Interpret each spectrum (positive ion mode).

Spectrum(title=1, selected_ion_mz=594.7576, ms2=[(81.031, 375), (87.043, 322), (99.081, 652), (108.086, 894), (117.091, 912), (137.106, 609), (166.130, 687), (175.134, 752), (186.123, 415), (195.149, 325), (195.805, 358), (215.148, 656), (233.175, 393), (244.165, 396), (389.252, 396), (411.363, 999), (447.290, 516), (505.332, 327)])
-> Small ions: 99.081 C6H11O+. Observed at 538 s.

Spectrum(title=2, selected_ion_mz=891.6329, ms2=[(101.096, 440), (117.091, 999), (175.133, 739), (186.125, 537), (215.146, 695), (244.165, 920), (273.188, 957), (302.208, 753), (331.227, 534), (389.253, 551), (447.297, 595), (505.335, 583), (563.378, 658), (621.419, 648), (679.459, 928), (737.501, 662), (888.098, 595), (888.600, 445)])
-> Unassigned. Observed at 538 s.

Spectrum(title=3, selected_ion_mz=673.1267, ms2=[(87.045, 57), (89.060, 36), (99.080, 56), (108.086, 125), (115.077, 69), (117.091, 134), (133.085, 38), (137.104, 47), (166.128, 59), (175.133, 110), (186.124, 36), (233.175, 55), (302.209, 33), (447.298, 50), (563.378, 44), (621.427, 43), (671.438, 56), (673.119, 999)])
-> Small ions: 117.091 C6H13O2+, 89.060 C4H9O2+, 87.045 C4H7O2+. Observed at 536 s.

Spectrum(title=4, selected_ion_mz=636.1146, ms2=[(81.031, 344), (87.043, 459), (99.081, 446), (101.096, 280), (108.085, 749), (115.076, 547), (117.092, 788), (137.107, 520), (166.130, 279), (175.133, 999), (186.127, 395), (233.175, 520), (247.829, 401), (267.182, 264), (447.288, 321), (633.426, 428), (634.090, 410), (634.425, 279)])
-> Small ions: 137.107 C8H13N2+, 117.092 C6H13O2+, 115.076 C6H11O2+, 99.081 C6H11O+. Observed at 541 s.

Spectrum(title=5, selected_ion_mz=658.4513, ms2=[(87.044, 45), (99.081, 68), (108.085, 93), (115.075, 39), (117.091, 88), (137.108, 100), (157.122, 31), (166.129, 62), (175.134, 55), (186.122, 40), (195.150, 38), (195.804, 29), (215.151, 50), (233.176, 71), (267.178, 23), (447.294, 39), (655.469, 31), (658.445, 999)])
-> Small ions: 157.122 C9H17O2+, 137.108 C8H13N2+, 117.091 C6H13O2+, 99.081 C6H11O+, 87.044 C4H7O2+. Observed at 540 s.

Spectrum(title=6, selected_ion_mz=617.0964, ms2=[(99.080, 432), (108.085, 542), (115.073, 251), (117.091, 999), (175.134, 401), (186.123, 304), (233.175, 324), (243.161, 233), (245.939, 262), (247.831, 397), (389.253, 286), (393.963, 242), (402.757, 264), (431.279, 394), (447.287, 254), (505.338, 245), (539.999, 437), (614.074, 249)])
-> Small ions: 117.091 C6H13O2+. Observed at 535 s.

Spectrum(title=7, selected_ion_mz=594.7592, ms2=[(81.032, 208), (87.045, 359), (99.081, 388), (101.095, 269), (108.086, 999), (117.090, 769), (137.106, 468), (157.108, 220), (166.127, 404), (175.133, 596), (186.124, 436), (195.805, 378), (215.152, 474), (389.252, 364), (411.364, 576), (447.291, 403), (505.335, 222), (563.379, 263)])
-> Small ions: 157.108 C6H13N4O+, 99.081 C6H11O+, 87.045 C4H7O2+. Observed at 540 s.

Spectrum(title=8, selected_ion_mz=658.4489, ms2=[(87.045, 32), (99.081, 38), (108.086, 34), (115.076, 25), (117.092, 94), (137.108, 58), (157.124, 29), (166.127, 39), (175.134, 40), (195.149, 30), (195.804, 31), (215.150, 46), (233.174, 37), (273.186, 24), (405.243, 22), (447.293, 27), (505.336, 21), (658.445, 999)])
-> Small ions: 137.108 C8H13N2+, 99.081 C6H11O+. Observed at 541 s.

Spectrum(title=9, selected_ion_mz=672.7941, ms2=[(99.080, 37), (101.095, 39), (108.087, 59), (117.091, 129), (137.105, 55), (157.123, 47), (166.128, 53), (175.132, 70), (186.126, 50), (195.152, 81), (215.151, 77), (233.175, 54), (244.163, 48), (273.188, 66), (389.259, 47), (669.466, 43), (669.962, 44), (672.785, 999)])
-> Small ions: 157.123 C9H17O2+, 99.080 C6H11O+. Observed at 536 s.

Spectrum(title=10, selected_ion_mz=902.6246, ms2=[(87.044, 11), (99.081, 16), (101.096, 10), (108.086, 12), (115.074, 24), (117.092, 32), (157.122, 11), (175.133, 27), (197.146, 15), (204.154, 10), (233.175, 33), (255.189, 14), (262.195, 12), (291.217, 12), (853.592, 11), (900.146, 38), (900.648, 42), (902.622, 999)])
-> Small ions: 157.122 C9H17O2+, 117.092 C6H13O2+, 101.096 C6H13O+, 99.081 C6H11O+, 87.044 C4H7O2+. Observed at 537 s.

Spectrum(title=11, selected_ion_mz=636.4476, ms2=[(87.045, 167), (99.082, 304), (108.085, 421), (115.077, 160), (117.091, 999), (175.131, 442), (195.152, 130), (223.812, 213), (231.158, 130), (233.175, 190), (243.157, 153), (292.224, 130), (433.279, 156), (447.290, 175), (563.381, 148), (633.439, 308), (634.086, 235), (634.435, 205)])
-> Best ion formula, uncertain: C36H62NO8+. Observed at 542 s.

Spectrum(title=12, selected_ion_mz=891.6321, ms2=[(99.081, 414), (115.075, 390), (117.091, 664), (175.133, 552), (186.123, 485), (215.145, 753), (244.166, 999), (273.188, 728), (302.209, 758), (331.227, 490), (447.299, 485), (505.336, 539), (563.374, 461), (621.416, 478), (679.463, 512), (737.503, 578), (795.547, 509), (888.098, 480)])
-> Small ions: 99.081 C6H11O+. Observed at 539 s.

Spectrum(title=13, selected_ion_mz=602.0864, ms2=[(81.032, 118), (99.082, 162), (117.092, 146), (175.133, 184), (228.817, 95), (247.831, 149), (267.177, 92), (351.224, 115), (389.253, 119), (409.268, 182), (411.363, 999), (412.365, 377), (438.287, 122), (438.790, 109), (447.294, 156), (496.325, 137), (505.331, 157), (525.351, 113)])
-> Small ions: 117.092 C6H13O2+. Observed at 539 s.

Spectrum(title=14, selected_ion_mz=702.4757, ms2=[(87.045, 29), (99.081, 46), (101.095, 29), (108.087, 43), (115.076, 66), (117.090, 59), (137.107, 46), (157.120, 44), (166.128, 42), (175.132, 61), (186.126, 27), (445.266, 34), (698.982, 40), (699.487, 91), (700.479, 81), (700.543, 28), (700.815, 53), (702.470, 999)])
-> Small ions: 115.076 C6H11O2+, 99.081 C6H11O+. Observed at 534 s.

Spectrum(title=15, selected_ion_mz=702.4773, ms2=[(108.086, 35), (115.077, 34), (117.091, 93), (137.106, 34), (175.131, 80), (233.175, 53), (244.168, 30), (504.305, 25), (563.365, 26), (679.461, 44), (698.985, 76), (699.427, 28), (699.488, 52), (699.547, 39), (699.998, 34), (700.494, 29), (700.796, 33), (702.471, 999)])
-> Small ions: 117.091 C6H13O2+. Observed at 533 s.

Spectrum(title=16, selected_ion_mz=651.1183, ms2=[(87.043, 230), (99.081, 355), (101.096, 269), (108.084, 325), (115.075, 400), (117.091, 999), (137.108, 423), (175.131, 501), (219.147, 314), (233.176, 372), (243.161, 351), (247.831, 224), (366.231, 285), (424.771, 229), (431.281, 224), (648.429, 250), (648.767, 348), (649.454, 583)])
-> Small ions: 137.108 C8H13N2+, 117.091 C6H13O2+, 99.081 C6H11O+. Observed at 541 s.

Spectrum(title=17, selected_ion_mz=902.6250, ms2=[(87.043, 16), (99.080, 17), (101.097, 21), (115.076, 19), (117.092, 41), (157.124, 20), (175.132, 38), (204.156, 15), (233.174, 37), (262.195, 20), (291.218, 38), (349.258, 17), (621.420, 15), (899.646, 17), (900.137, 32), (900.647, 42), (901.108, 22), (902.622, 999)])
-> Small ions: 117.092 C6H13O2+, 115.076 C6H11O2+. Observed at 536 s.

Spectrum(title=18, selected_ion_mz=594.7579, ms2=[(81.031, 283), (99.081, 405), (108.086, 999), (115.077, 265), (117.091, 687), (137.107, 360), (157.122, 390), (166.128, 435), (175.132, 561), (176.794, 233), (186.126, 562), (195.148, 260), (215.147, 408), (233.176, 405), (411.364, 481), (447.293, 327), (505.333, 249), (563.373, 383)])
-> Small ions: 137.107 C8H13N2+, 117.091 C6H13O2+, 99.081 C6H11O+. Observed at 538 s.

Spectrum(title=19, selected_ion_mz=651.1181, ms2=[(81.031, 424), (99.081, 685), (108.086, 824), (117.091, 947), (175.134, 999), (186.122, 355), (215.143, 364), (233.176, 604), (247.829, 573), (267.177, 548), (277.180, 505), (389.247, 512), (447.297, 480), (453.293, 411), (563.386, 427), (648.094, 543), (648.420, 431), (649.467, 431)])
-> Small ions: 117.091 C6H13O2+, 99.081 C6H11O+. Observed at 542 s.

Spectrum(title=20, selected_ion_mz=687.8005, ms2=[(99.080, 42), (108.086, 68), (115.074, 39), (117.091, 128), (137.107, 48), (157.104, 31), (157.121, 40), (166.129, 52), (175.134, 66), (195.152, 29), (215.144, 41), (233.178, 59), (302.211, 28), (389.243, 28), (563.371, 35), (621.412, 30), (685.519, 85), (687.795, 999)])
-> Small ions: 137.107 C8H13N2+. Observed at 535 s.

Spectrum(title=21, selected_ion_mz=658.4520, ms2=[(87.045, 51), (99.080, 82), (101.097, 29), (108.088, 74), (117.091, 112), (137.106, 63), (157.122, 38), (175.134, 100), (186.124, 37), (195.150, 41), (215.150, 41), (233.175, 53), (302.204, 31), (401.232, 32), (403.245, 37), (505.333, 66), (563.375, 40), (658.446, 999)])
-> Small ions: 117.091 C6H13O2+, 101.097 C6H13O+. Observed at 539 s.

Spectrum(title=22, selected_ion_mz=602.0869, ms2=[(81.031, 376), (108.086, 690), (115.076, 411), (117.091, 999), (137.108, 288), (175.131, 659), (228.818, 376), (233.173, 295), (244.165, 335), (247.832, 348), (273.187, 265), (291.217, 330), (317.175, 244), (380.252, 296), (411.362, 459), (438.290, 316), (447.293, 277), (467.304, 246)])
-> Small ions: 137.108 C8H13N2+, 117.091 C6H13O2+. Observed at 537 s.

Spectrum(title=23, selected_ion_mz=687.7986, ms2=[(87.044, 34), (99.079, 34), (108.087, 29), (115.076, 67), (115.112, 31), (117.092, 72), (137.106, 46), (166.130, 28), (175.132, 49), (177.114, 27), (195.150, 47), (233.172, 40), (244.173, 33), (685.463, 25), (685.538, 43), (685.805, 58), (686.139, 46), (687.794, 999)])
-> Small ions: 117.092 C6H13O2+, 115.112 C7H15O+, 115.076 C6H11O2+, 87.044 C4H7O2+. Observed at 536 s.

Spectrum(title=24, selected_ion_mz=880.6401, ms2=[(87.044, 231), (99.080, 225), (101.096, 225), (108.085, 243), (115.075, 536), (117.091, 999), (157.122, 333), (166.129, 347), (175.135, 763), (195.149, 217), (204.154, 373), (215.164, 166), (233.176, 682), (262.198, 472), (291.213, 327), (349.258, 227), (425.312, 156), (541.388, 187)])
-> Small ions: 115.075 C6H11O2+, 87.044 C4H7O2+. Observed at 539 s.

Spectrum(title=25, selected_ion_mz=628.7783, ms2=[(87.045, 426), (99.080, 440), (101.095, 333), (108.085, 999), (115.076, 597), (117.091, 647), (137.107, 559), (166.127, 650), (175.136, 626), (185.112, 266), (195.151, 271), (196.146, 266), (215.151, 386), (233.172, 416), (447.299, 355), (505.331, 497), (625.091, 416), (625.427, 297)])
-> Small ions: 137.107 C8H13N2+, 117.091 C6H13O2+, 115.076 C6H11O2+. Observed at 543 s.
